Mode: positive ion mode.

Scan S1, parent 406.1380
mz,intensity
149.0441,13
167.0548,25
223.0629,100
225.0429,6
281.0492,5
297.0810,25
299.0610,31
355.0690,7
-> Reads as siloxane background ion.

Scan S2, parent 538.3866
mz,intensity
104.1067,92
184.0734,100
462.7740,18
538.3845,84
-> Tentatively the lipid LPC 19:0 (C27H56NO7P, [M+H]+).
Peak formulas, by exact mass: 104.1067 = C5H14NO+; 184.0734 = C5H15NO4P+; 538.3845 = precursor

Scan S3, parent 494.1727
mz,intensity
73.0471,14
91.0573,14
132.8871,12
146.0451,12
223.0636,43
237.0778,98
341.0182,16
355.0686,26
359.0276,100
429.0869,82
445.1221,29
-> Reads as siloxane background ion.

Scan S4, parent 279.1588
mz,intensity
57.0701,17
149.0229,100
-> Tentatively Dibutyl phthalate, CCCCOC(=O)c1ccccc1C(=O)OCCCC or a related isomer (C16H22O4, [M+H]+).
Peak formulas, by exact mass: 57.0701 = C4H9+; 149.0229 = C8H5O3+
Ranked candidates for C16H22O4 [M+H]+: Dibutyl phthalate, CCCCOC(=O)c1ccccc1C(=O)OCCCC: 55%; Diisobutyl phthalate, CC(C)COC(=O)c1ccccc1C(=O)OCC(C)C: 11%; other: 34%

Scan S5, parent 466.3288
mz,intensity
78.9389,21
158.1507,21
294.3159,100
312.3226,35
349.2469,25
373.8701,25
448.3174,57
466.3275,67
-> Best ion formula, uncertain: C23H49NO6P+. This spectrum alone may not be enough to confirm it.
Peak formulas, by exact mass: 294.3159 = C20H40N+; 448.3174 = C23H47NO5P+; 466.3275 = precursor

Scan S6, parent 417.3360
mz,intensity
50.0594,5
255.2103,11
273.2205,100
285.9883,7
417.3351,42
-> Tentatively Tigogenin, CC1CCC2(OC1)OC1CC3C4CCC5CC(O)CCC5(C)C4CCC3(C)C1C2C or a related isomer (C27H44O3, [M+H]+).
Peak formulas, by exact mass: 255.2103 = C19H27+; 273.2205 = C19H29O+; 417.3351 = precursor
Ranked candidates for C27H44O3 [M+H]+: Tigogenin, CC1CCC2(OC1)OC1CC3C4CCC5CC(O)CCC5(C)C4CCC3(C)C1C2C: 34%; CC1CCC2(OC1)OC1CC3C4CCC5CCC(O)CC5(C)C4CCC3(C)C1C2C: 12%; CC1=C(CCC(C)CO)OC2CC3C4CCC5CC(O)CCC5(C)C4CCC3(C)C12: 10%; CC1CCC2(OC1)OC1CC3C4CCC5CCCCC5(C)C4CC(O)C3(C)C1C2C: 6%; other: 38%

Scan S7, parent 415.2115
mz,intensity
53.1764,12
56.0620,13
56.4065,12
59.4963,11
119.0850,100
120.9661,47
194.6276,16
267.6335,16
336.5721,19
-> Best ion formula, uncertain: C24H31O6+. Much of the strong signal is not assigned to this ion.

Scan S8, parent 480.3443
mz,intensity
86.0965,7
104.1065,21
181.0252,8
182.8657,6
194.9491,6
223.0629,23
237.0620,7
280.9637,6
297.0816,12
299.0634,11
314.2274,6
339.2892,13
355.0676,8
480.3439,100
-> Best ion formula, uncertain: C24H51NO6P+.

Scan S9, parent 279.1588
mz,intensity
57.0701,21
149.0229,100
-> Tentatively Dibutyl phthalate, CCCCOC(=O)c1ccccc1C(=O)OCCCC or a related isomer (C16H22O4, [M+H]+). Likely class: Benzene and substituted derivatives.
Peak formulas, by exact mass: 57.0701 = C4H9+; 149.0229 = C8H5O3+
Ranked candidates for C16H22O4 [M+H]+: Dibutyl phthalate, CCCCOC(=O)c1ccccc1C(=O)OCCCC: 55%; Diisobutyl phthalate, CC(C)COC(=O)c1ccccc1C(=O)OCC(C)C: 11%; other: 34%

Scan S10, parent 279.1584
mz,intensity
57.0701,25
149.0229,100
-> Tentatively Dibutyl phthalate, CCCCOC(=O)c1ccccc1C(=O)OCCCC or a related isomer (C16H22O4, [M+H]+). Likely class: Benzene and substituted derivatives.
Peak formulas, by exact mass: 57.0701 = C4H9+; 149.0229 = C8H5O3+
Ranked candidates for C16H22O4 [M+H]+: Dibutyl phthalate, CCCCOC(=O)c1ccccc1C(=O)OCCCC: 55%; Diisobutyl phthalate, CC(C)COC(=O)c1ccccc1C(=O)OCC(C)C: 11%; other: 34%

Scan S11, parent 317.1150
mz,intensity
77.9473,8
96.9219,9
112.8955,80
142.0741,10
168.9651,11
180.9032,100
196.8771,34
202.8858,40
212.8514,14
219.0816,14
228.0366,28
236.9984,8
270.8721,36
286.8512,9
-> Composition C16H22KO4+; not identified further. Another ion of the same compound would help confirm this. Much of the strong signal is not assigned to this ion.

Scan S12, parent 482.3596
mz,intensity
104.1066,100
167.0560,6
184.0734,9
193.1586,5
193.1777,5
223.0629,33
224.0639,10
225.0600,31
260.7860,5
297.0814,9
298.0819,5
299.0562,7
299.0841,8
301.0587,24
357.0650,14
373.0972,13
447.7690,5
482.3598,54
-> Ion C24H53NO6P+, likely [M+H]+ of C24H52NO6P; structure open.

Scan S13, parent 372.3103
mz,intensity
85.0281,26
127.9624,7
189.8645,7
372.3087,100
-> Best ion formula, uncertain: C21H42NO4+.
Peak formulas, by exact mass: 85.0281 = C4H5O2+; 372.3087 = precursor

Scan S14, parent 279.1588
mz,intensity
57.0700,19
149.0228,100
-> Tentatively Dibutyl phthalate, CCCCOC(=O)c1ccccc1C(=O)OCCCC or a related isomer (C16H22O4, [M+H]+). Likely class: Benzene and substituted derivatives.
Peak formulas, by exact mass: 57.0700 = C4H9+; 149.0228 = C8H5O3+
Ranked candidates for C16H22O4 [M+H]+: Dibutyl phthalate, CCCCOC(=O)c1ccccc1C(=O)OCCCC: 55%; Diisobutyl phthalate, CC(C)COC(=O)c1ccccc1C(=O)OCC(C)C: 11%; other: 34%

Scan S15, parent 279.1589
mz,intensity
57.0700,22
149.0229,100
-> Tentatively Dibutyl phthalate, CCCCOC(=O)c1ccccc1C(=O)OCCCC or a related isomer (C16H22O4, [M+H]+). Likely class: Benzene and substituted derivatives.
Peak formulas, by exact mass: 57.0700 = C4H9+; 149.0229 = C8H5O3+
Ranked candidates for C16H22O4 [M+H]+: Dibutyl phthalate, CCCCOC(=O)c1ccccc1C(=O)OCCCC: 55%; Diisobutyl phthalate, CC(C)COC(=O)c1ccccc1C(=O)OCC(C)C: 11%; other: 34%

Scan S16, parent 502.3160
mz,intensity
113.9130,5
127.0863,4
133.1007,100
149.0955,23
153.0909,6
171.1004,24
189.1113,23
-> [M+NH4]+ of C29H40O6, probably CCCc1ccc(C2OC(C(O)CO)C3OC(c4ccc(CCC)cc4)OC(CCC)C3O2)cc1. Likely class: Benzene and substituted derivatives.
Peak formulas, by exact mass: 133.1007 = C10H13+; 149.0955 = C10H13O+; 153.0909 = C9H13O2+; 171.1004 = C9H15O3+; 189.1113 = C9H17O4+
Ranked candidates for C29H40O6 [M+NH4]+: CCCc1ccc(C2OC(C(O)CO)C3OC(c4ccc(CCC)cc4)OC(CCC)C3O2)cc1: 81%; other: 19%

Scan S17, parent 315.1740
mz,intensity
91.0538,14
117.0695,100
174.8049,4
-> Best ion formula, uncertain: C23H23O+.
Peak formulas, by exact mass: 91.0538 = C7H7+; 117.0695 = C9H9+

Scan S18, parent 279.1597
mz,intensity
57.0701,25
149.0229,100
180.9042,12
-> Tentatively Dibutyl phthalate, CCCCOC(=O)c1ccccc1C(=O)OCCCC or a related isomer (C16H22O4, [M+H]+). Likely class: Benzene and substituted derivatives.
Peak formulas, by exact mass: 57.0701 = C4H9+; 149.0229 = C8H5O3+
Ranked candidates for C16H22O4 [M+H]+: Dibutyl phthalate, CCCCOC(=O)c1ccccc1C(=O)OCCCC: 66%; Diisobutyl phthalate, CC(C)COC(=O)c1ccccc1C(=O)OCC(C)C: 9%; other: 25%

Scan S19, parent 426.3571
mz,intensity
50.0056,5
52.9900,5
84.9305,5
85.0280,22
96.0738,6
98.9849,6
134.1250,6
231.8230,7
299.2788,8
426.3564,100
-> Best ion formula, uncertain: C25H48NO4+.

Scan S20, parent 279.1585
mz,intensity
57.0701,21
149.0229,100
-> Tentatively Dibutyl phthalate, CCCCOC(=O)c1ccccc1C(=O)OCCCC or a related isomer (C16H22O4, [M+H]+).
Peak formulas, by exact mass: 57.0701 = C4H9+; 149.0229 = C8H5O3+
Ranked candidates for C16H22O4 [M+H]+: Dibutyl phthalate, CCCCOC(=O)c1ccccc1C(=O)OCCCC: 55%; Diisobutyl phthalate, CC(C)COC(=O)c1ccccc1C(=O)OCC(C)C: 11%; other: 34%

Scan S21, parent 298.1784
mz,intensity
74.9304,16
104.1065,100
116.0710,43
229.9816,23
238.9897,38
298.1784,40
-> No confident formula. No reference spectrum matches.

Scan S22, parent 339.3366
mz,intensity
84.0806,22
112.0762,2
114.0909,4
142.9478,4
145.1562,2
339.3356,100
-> Best ion formula, uncertain: C21H43N2O+.
Peak formulas, by exact mass: 84.0806 = C5H10N+; 112.0762 = C6H10NO+; 114.0909 = C6H12NO+; 339.3356 = precursor

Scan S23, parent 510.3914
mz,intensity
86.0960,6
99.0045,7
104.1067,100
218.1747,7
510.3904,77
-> Tentatively the lipid LPC O-18:0 (C26H56NO6P, [M+H]+).
Peak formulas, by exact mass: 86.0960 = C5H12N+; 104.1067 = C5H14NO+; 218.1747 = C11H24NO3+; 510.3904 = precursor

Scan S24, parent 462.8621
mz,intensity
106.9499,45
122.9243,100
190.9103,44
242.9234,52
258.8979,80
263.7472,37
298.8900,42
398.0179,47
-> Reads as inorganic or metal-containing ion.

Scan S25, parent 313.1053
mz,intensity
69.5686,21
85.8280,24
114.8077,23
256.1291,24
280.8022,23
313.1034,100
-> Best ion formula, uncertain: C13H22KO6+. Another ion of the same compound would help confirm this.

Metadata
Organism: Homo sapiens
MS platform: Thermo Q Exactive Orbitrap
Study design: Lipidomics of CWR22res prostate cancer cells comparing empty-vector control with THEM6 overexpression. Part of a study of how THEM6 shapes lipid remodelling, especially ether lipids, in castration-resistant prostate cancer. Each line was run in three biological replicates with three injection sets.
Sample: extract: butanol-methanol 1:1; genotype: empty vector control; strain: CWR22res; material: prostate cancer cells; chromatography: Reversed phase; Acquity CSH C18 (100 x 2.1mm, 1.7um)
Dataset: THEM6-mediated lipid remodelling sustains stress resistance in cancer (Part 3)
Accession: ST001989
